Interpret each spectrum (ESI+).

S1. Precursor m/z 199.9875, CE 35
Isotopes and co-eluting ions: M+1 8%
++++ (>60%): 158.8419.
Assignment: Likely inorganic or metal-containing ion. A better scan would help confirm this. Confidence 0.78. Observed at 8.2 min.

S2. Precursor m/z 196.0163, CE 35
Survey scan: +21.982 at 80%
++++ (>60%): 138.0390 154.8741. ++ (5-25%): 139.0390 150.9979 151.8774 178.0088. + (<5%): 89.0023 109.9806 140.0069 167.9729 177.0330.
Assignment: Likely inorganic or metal-containing ion. A better scan would help confirm this. Confidence 0.78. Observed at 7.7 min.

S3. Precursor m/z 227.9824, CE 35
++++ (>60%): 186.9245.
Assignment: Likely inorganic or metal-containing ion. A better scan would help confirm this. Confidence 0.78. Observed at 8.3 min.

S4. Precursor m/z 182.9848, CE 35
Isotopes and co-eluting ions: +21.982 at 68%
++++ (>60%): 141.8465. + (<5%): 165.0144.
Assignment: Likely inorganic or metal-containing ion. Confidence 0.65. Observed at 7.2 min.

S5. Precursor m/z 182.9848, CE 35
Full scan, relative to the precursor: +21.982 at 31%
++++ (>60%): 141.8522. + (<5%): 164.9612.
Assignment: Likely inorganic or metal-containing ion. A better scan would help confirm this. Confidence 0.78. Observed at 7.8 min.

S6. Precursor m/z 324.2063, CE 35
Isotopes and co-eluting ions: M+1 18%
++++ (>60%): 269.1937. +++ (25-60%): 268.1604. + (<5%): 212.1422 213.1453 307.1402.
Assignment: Best ion formula, uncertain: C20H26N3O+. A better scan would help confirm this. Much of the strong signal is not assigned to this ion. Observed at 7.8 min.

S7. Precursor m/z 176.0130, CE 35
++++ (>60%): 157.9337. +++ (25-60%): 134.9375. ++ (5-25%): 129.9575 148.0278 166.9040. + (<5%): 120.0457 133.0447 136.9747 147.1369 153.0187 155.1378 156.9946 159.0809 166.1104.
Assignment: Likely inorganic or metal-containing ion. Confidence 0.65. Observed at 7.3 min.

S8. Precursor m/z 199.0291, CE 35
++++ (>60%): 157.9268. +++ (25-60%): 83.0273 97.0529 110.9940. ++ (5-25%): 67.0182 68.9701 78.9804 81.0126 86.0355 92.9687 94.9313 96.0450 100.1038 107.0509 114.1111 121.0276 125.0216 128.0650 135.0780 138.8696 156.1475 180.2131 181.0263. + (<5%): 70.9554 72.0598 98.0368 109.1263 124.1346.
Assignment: By mass alone: 96.0450 C5H6NO+, 67.0182 C4H3O+. No formula scored well. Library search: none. Observed at 8.3 min.

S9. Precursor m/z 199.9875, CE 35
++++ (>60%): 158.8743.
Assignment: Likely inorganic or metal-containing ion. A better scan would help confirm this. Confidence 0.78. Observed at 7.5 min.

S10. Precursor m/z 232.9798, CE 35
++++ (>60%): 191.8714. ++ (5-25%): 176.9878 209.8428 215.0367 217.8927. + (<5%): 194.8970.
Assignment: Likely inorganic or metal-containing ion. Confidence 0.80. Observed at 7.6 min.

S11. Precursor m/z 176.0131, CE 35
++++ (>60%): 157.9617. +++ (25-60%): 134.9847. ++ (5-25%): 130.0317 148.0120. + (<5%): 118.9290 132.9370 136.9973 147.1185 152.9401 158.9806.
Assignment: Likely inorganic or metal-containing ion. A better scan would help confirm this. Confidence 0.78. Observed at 7.9 min.

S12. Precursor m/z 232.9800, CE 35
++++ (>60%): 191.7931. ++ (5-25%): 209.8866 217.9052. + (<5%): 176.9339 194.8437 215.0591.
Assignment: Likely inorganic or metal-containing ion. Confidence 0.65. Observed at 8.2 min.

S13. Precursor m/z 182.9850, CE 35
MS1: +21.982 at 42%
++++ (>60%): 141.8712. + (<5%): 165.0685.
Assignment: Likely inorganic or metal-containing ion. Confidence 0.65. Observed at 7.9 min.

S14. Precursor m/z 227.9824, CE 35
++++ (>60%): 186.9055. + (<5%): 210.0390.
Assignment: Likely inorganic or metal-containing ion. A better scan would help confirm this. Confidence 0.78. Observed at 7.7 min.

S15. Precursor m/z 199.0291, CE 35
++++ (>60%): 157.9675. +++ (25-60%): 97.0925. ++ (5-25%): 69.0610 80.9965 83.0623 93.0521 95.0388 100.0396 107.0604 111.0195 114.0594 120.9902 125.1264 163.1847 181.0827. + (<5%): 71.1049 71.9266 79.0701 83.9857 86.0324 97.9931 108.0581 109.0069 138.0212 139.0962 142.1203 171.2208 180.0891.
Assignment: By mass alone: 107.0604 C6H7N2+. No formula scored well. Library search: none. Observed at 7.1 min.

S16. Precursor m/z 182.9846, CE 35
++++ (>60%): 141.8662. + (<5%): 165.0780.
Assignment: Likely inorganic or metal-containing ion. A better scan would help confirm this. Confidence 0.78. Observed at 7.3 min.

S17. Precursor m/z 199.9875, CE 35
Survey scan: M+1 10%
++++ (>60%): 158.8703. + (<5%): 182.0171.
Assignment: Likely inorganic or metal-containing ion. A better scan would help confirm this. Confidence 0.78. Observed at 7.6 min.

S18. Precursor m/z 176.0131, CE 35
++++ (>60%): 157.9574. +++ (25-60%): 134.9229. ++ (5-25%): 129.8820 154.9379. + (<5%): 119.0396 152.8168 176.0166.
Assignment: Likely inorganic or metal-containing ion. Confidence 0.65. Observed at 7.9 min.

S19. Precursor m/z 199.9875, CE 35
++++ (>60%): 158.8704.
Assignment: Likely inorganic or metal-containing ion. A better scan would help confirm this. Confidence 0.78. Observed at 8.1 min.

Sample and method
Listed for the study as a whole: Petroselinum crispum, blank sample
Acquired on: LTQ-FT (Thermo Fisher Scientific)
Sample metadata: organism: Petroselinum crispum; tissue: shoot; treatment: cultivation shelf grown
Dataset: LC-MS analysis of parsley
